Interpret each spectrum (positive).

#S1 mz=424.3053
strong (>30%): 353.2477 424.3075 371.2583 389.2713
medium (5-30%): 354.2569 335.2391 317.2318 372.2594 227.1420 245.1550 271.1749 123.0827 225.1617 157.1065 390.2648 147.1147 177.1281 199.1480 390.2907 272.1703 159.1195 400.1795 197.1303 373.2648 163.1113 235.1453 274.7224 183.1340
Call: Likely 7-Ketodeoxycholic acid, CC(CCC(=O)O)C1CCC2C3C(=O)CC4CC(O)CCC4(C)C3CC(O)C12C or a close isomer (C24H38O5, [M+NH4]+). Class: Steroids and steroid derivatives. A better scan would help confirm this. Estimated probability 0.76. RT 385 s.
Peak assignments: m/z 163.1113 C11H15O+; m/z 199.1480 C15H19+; m/z 225.1617 C17H21+; m/z 227.1420 C16H19O+; m/z 317.2318 C17H33O5+; m/z 353.2477 C24H33O2+ loss of H9NO3; m/z 371.2583 C24H35O3+ loss of 2 H2O + NH3; m/z 390.2648 C23H36NO4+ loss of CH6O; m/z 424.3075 C24H42NO5+ precursor
Possible structures for C24H38O5 [M+NH4]+ (probability): 38% 7-Ketodeoxycholic acid, CC(CCC(=O)O)C1CCC2C3C(=O)CC4CC(O)CCC4(C)C3CC(O)C12C; 62% something else

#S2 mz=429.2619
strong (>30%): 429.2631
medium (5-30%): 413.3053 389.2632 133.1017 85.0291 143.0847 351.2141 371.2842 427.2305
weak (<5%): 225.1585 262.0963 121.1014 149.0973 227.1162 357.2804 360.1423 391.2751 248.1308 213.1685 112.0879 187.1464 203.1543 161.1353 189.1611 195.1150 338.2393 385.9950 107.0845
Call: Losses from the precursor: C6H6 to 351.2141. By mass alone: 143.0847 C11H11+, 133.1017 C10H13+, 121.1014 C9H13+, 107.0845 C8H11+, 85.0291 C4H5O2+. No confident formula. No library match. RT 386 s.

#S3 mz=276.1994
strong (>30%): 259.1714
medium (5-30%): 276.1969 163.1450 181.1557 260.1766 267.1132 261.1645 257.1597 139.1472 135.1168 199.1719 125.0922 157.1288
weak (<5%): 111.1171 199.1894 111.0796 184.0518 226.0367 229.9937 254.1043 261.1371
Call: Losses from the precursor: NH3 to 259.1714. By mass alone: 139.1472 C10H19+. Tentative formulas, best first: C14H30NO2S+ (score 0.14, explains 34%). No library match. RT 393 s.

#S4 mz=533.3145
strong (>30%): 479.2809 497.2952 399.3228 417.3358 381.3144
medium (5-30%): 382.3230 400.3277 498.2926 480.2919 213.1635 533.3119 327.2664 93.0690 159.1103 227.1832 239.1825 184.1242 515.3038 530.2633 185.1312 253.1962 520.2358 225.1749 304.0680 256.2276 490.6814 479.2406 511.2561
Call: Likely formula C27H48O8S ([M+H]+, ion C27H49O8S+). RT 401 s.

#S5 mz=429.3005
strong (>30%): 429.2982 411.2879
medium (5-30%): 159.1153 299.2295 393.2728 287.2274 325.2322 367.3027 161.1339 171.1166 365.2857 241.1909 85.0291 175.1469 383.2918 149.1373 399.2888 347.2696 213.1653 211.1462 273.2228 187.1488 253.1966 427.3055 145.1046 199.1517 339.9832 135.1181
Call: Composition C27H41O4+; not identified further. RT 403 s.

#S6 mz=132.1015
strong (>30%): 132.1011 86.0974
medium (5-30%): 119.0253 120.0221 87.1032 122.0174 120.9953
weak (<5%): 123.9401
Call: Composition C6H14NO2+; not identified further. A better scan would help confirm this. RT 405 s.

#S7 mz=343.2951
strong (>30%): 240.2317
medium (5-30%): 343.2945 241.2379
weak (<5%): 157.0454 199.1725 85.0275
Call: Composition C19H39N2O3+; not identified further. A better scan would help confirm this. Estimated probability 0.98. RT 408 s.
Peak assignments: m/z 85.0275 C4H5O2+; m/z 240.2317 C15H30NO+; m/z 343.2945 C19H39N2O3+ precursor

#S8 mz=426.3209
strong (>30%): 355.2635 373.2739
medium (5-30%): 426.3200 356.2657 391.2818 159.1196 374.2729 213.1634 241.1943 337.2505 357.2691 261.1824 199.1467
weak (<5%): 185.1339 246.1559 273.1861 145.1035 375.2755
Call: Tentatively cholic acid, CC(CCC(=O)O)C1CCC2C3C(O)CC4CC(O)CCC4(C)C3CC(O)C12C or a related isomer (C24H40O5, [M+NH4]+). Class: Steroids and steroid derivatives. A better scan would help confirm this. Estimated probability 0.52. RT 411 s.
Peak assignments: m/z 199.1467 C15H19+; m/z 213.1634 C16H21+; m/z 337.2505 C24H33O+ loss of H11NO4; m/z 355.2635 C24H35O2+ loss of H9NO3; m/z 373.2739 C24H37O3+ loss of 2 H2O + NH3; m/z 391.2818 C24H39O4+ loss of H2O + NH3; m/z 426.3200 C24H44NO5+ precursor
Possible structures for C24H40O5 [M+NH4]+ (probability): 10% cholic acid, CC(CCC(=O)O)C1CCC2C3C(O)CC4CC(O)CCC4(C)C3CC(O)C12C; 5% 1,3,12-Trihydroxycholan-24-oic acid, CC(CCC(=O)O)C1CCC2C3CCC4CC(O)CC(O)C4(C)C3CC(O)C12C; 4% 1beta,3alpha,7alpha-Trihydroxy-5beta-cholan-24-oic Acid, CC(CCC(=O)O)C1CCC2C3C(O)CC4CC(O)CC(O)C4(C)C3CCC12C; 3% avicholic acid, CC(CCC(=O)O)C1C(O)CC2C3C(O)CC4CC(O)CCC4(C)C3CCC21C; 78% something else

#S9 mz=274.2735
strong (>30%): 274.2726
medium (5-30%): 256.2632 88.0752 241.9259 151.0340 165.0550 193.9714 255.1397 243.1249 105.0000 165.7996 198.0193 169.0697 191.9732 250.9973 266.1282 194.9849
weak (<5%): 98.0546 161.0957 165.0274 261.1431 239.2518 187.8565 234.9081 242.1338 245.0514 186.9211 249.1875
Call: Composition C16H36NO2+; not identified further. RT 412 s.

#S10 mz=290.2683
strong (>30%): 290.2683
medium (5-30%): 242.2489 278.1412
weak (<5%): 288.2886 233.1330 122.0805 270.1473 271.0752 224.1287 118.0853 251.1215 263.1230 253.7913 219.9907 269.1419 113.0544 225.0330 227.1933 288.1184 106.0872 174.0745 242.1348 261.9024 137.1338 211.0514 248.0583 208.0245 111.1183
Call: Tentative composition C16H36NO3+. RT 413 s.

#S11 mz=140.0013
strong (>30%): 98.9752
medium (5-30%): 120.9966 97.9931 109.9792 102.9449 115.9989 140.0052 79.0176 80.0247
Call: By mass alone: 79.0176 C5H3O+. Tentative formulas, best first: C5H3ClN3+ (score 0.08, explains 49%). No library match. RT 414 s.

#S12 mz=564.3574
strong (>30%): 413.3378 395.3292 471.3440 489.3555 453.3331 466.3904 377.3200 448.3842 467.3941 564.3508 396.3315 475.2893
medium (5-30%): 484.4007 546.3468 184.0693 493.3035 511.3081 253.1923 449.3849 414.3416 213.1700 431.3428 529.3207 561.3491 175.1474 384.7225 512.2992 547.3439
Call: Losses from the precursor: H2O to 546.3468, H2O + NH3 to 529.3207, SO3 to 484.4007. No confident formula. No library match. RT 419 s.

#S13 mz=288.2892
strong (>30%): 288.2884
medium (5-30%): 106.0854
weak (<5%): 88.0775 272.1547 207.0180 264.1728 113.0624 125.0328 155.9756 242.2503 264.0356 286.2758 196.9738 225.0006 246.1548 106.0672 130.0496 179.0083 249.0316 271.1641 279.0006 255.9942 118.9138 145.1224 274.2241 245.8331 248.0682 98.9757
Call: Composition C17H38NO2+; not identified further. RT 424 s.

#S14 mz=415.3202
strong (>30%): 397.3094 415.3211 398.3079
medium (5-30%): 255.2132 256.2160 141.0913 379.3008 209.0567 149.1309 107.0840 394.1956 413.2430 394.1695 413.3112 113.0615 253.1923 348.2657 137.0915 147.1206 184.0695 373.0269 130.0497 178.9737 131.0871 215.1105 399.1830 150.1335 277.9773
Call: Likely formula C27H42O3 ([M+H]+, ion C27H43O3+). Estimated probability 0.82. RT 424 s.
Peak assignments: m/z 141.0913 C8H13O2+; m/z 149.1309 C11H17+; m/z 256.2160 C19H28+•; m/z 379.3008 C27H39O+ loss of 2 H2O; m/z 397.3094 C27H41O2+ loss of H2O; m/z 415.3211 C27H43O3+ precursor
Possible structures for C27H42O3 [M+H]+ (probability): 15% delta7-Dafachronic acid, CC(CCCC(C)C1CCC2C3=CCC4CC(=O)CCC4(C)C3CCC21C)C(=O)O; 85% something else

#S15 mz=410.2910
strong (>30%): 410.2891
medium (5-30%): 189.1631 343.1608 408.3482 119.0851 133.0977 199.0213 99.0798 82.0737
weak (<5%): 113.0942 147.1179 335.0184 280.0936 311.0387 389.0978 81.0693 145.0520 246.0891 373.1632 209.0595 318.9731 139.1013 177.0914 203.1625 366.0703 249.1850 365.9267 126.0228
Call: Tentative composition C23H40NO5+. A better scan would help confirm this. RT 424 s.

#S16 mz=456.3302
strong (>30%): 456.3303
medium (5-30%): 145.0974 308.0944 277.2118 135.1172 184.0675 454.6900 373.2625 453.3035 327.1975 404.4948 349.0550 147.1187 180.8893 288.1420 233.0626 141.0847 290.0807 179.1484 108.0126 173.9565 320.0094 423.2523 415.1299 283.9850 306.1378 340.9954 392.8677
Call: Tentative composition C25H46NO6+. RT 424 s.

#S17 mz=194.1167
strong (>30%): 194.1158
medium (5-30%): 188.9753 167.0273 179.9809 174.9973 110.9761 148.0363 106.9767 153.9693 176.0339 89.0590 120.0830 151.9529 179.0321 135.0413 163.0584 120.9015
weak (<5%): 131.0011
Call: Tentative composition C11H16NO2+. A better scan would help confirm this. Some main peaks are unassigned, so the spectrum may be mixed. RT 429 s.

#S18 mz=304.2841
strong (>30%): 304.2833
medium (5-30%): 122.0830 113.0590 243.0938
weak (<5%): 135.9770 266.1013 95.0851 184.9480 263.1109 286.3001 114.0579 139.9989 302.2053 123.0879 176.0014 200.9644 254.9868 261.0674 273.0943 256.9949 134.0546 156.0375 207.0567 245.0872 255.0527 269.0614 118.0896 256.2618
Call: Tentative composition C17H38NO3+. A better scan would help confirm this. RT 429 s.

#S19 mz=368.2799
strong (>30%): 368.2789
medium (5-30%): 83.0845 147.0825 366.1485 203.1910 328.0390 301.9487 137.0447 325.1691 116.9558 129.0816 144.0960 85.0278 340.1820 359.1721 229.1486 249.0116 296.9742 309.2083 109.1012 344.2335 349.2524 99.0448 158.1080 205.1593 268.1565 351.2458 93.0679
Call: Tentative composition C21H38NO4+. A better scan would help confirm this. RT 431 s.

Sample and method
Source: Mus musculus
Mass spectrometer: maXis
This injection: health: autism spectrum disorder model
Project: CalTech murine model autism study 1st set
Accession: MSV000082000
